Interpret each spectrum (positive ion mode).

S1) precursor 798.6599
499.411 [22] 501.373 [6] 525.405 [11] 527.419 [24] 575.493 [100](C36H65NO4+•) 781.579 [6]
ID: Composition C50H88NO6+; not identified further. This scan alone may not settle the call. Confidence 0.95. Eluted at 1523 s.

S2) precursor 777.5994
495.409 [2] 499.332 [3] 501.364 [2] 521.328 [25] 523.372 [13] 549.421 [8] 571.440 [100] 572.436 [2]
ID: Composition C48H82NaO6+; not identified further. Another ion of the same compound would help confirm this. Eluted at 1524 s.

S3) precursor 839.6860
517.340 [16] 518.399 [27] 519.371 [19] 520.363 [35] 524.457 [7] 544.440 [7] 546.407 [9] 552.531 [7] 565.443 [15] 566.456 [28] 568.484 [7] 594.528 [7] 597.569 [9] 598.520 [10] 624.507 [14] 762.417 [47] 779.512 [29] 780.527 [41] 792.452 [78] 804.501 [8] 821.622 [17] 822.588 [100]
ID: Best ion formula, uncertain: C52H91N2O6+. Another ion of the same compound would help confirm this. Some main peaks are unassigned, so the spectrum may be mixed. Eluted at 1526 s.

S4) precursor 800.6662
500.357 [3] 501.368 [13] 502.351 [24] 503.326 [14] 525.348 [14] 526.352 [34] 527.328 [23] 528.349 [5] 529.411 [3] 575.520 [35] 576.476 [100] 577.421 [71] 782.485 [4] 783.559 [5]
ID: Best ion formula, uncertain: C50H88NO6+. The selected precursor is its M+2 isotope peak. Eluted at 1527 s.

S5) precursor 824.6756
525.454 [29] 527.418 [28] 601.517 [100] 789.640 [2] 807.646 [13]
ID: Composition C52H90NO6+; not identified further. Eluted at 1528 s.

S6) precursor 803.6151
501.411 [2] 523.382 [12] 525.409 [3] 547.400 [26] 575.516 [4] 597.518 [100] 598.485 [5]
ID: Best ion formula, uncertain: C50H84NaO6+. This scan alone may not settle the call. Eluted at 1529 s.

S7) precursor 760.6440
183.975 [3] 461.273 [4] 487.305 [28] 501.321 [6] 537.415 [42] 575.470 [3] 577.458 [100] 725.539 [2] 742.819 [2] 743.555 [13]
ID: Best ion formula, uncertain: C47H86NO6+. This scan alone may not settle the call. Some main peaks are unassigned, so the spectrum may be mixed. Eluted at 1534 s.

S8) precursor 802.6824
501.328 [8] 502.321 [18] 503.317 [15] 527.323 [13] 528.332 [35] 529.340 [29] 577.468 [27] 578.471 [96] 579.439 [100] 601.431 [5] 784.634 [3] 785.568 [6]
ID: Best ion formula, uncertain: C50H90NO6+. The selected precursor is its M+2 isotope peak. Eluted at 1561 s.

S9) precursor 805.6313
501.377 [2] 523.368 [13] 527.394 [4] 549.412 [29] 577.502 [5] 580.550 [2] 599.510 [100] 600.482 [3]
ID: Composition C50H86NaO6+; not identified further. Another ion of the same compound would help confirm this. Some main peaks are unassigned, so the spectrum may be mixed. Eluted at 1562 s.

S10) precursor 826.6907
95.085 [11](C7H11+) 97.101 [3] 105.070 [3] 109.101 [8](C8H13+) 119.086 [5](C9H11+) 121.101 [6](C9H13+) 123.117 [5](C9H15+) 135.117 [5](C10H15+) 149.133 [4](C11H17+) 161.133 [100](C12H17+) 247.243 [4] 263.238 [4] 265.253 [6](C18H33O+) 339.289 [7](C21H39O3+) 525.394 [21](C34H53O4+) 527.411 [32](C34H55O4+) 529.426 [18](C34H57O4+) 572.474 [3] 597.490 [4](C39H65O4+) 598.493 [5] 603.535 [97](C39H71O4+) 826.701 [21](precursor)
ID: Best ion formula, uncertain: C52H92NO6+. Eluted at 1573 s.

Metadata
Organism or sample type: Homo sapiens
Acquired on: LTQ Velos ETD
Material: blood plasma
Method: LC-MS/MS lipidomics positive mode
Clinical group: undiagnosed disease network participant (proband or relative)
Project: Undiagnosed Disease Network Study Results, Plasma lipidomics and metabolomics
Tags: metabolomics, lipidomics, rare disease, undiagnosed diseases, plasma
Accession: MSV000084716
